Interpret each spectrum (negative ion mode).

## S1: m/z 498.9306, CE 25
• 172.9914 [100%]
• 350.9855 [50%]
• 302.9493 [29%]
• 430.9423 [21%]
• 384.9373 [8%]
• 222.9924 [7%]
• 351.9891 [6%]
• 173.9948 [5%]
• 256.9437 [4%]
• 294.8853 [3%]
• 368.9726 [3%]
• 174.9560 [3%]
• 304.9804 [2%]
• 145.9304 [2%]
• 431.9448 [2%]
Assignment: Likely inorganic or metal-containing ion. A better scan would help confirm this.

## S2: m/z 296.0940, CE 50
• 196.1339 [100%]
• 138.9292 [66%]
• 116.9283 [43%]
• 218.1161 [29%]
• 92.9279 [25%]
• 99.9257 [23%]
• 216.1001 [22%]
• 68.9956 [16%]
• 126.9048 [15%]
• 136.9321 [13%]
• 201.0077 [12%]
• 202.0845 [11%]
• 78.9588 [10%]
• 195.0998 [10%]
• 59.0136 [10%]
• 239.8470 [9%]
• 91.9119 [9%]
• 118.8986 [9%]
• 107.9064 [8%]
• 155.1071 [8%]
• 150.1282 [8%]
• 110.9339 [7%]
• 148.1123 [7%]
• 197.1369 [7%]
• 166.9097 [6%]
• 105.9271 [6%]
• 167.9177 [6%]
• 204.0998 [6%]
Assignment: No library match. No formula scored well. Fragments with one fitting formula: 150.1282 C10H16N-, 148.1123 C10H14N-, 59.0136 C2H3O2-.

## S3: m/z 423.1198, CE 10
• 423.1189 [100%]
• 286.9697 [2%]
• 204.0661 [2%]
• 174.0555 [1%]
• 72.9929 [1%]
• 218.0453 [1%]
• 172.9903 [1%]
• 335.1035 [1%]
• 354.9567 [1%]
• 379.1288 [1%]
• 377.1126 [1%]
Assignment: Best ion formula, uncertain: C22H19N2O7-.
Peak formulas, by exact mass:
- 72.9929 = C2HO3-
- 174.0555 = C10H8NO2-
- 204.0661 = C11H10NO3-
- 218.0453 = C11H8NO4-
- 335.1035 = C19H15N2O4- (C3H4O3 lost)
- 377.1126 = C21H17N2O5- (CH2O2 lost)
- 379.1288 = C21H19N2O5- (CO2 lost)
- 423.1189 = C22H19N2O7- precursor

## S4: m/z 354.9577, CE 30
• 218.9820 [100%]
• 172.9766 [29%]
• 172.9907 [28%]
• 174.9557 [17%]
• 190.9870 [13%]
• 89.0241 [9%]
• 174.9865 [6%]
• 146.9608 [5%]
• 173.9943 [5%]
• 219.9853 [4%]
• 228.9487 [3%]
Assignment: Likely inorganic or metal-containing ion.

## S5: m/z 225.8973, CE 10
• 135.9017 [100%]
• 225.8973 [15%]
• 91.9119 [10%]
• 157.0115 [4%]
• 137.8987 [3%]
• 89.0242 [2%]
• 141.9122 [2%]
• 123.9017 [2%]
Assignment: Likely inorganic or metal-containing ion.

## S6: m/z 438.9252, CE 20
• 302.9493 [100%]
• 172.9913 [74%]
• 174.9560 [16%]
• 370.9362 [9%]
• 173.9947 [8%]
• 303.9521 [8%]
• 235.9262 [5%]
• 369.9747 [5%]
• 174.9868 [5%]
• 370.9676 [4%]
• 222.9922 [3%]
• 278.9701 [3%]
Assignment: Likely inorganic or metal-containing ion.

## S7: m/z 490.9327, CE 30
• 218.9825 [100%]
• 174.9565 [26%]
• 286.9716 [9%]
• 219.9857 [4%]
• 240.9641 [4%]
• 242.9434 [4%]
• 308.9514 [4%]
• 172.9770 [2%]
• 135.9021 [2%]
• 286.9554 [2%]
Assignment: Likely inorganic or metal-containing ion.

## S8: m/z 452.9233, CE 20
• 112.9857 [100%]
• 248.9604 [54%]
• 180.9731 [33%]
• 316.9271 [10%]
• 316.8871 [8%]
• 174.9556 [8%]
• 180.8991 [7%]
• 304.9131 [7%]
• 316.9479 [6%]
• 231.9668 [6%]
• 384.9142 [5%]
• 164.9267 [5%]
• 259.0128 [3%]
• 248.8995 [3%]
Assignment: Likely inorganic or metal-containing ion.

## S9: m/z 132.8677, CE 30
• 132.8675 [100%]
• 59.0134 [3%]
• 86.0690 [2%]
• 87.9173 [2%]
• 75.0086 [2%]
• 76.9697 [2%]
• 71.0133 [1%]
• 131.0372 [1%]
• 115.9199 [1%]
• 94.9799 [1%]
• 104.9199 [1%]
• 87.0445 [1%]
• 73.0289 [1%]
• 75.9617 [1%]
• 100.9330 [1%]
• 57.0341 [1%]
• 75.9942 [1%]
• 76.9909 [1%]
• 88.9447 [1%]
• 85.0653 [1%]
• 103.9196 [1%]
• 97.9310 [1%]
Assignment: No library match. No formula scored well.

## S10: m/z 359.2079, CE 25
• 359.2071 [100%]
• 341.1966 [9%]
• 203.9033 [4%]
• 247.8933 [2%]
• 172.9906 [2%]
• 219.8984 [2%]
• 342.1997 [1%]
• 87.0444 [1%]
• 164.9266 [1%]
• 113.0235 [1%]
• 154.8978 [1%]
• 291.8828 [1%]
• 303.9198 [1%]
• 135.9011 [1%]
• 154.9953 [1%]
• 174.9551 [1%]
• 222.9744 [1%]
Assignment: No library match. No formula scored well. Mass differences fit H2O to 341.1966. Fragments with one fitting formula: 87.0444 C4H7O2-.

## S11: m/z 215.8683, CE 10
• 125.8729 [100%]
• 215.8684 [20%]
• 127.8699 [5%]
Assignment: Likely inorganic or metal-containing ion.

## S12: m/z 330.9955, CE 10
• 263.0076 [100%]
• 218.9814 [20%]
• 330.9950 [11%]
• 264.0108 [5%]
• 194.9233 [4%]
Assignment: Likely inorganic or metal-containing ion. A better scan would help confirm this.

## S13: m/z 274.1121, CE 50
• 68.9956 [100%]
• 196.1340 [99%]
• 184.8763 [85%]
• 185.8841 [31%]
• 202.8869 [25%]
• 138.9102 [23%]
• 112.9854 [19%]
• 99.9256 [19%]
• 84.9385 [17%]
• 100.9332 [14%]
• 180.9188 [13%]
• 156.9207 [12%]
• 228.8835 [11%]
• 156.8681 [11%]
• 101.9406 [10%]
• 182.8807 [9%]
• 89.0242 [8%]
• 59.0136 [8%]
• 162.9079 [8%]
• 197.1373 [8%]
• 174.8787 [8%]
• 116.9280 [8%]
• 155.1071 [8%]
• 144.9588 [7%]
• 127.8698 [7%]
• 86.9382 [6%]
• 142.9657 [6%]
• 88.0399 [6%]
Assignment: The ion is C12H20NO4S-. A better scan would help confirm this. Some main peaks are unassigned, so the spectrum may be mixed.

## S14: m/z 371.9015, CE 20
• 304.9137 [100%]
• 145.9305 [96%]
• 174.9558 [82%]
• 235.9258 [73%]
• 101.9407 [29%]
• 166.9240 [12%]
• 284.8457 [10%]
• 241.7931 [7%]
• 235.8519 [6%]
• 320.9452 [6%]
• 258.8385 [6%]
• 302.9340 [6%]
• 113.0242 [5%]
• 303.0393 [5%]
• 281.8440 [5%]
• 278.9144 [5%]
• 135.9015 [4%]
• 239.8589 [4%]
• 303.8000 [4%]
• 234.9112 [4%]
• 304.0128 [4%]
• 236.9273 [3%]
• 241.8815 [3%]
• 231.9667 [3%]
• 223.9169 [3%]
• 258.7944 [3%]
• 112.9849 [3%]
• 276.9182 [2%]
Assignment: Likely inorganic or metal-containing ion.

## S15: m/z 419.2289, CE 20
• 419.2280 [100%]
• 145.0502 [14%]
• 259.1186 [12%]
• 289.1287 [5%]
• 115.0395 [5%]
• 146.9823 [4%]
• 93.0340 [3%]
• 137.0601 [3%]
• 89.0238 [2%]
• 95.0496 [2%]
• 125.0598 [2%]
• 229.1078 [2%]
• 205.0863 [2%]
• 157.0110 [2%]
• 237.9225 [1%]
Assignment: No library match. No formula scored well. Fragments with one fitting formula: 115.0395 C5H7O3-, 89.0238 C3H5O3-. Possible markers: 89.0238 (lactate).

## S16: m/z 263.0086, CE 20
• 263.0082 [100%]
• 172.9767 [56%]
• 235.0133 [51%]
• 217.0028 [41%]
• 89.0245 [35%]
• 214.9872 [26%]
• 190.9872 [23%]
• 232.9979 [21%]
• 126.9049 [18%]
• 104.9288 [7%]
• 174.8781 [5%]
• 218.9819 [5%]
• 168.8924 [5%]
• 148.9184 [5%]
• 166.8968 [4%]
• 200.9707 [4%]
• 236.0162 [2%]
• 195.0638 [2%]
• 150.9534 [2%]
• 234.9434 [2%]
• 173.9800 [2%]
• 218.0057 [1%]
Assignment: Likely inorganic or metal-containing ion.

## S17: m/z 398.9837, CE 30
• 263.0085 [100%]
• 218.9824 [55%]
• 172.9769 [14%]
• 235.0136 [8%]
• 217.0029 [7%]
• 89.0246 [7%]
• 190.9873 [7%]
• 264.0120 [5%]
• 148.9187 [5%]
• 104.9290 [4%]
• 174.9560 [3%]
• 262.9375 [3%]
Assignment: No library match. Tentative formulas, best first: C9H12N4O8PS2- 0.49. Fragments with one fitting formula: 89.0246 C3H5O3-.

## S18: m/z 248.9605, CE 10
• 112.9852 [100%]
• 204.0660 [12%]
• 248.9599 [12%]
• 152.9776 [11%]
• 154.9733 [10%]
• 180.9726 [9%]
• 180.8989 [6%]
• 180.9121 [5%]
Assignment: Likely inorganic or metal-containing ion. A better scan would help confirm this.

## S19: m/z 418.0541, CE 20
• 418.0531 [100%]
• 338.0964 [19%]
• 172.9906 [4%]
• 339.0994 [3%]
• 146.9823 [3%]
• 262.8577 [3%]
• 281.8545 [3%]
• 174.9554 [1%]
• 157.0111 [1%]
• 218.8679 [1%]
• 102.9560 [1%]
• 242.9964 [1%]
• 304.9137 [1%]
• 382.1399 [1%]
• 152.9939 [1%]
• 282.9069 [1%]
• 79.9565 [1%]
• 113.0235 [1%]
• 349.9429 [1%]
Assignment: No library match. Tentative formulas, best first: C18H16N3O5S2- 0.37. Mass differences fit SO3 to 338.0964.

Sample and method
Source given for the study: Homo sapiens
Dataset: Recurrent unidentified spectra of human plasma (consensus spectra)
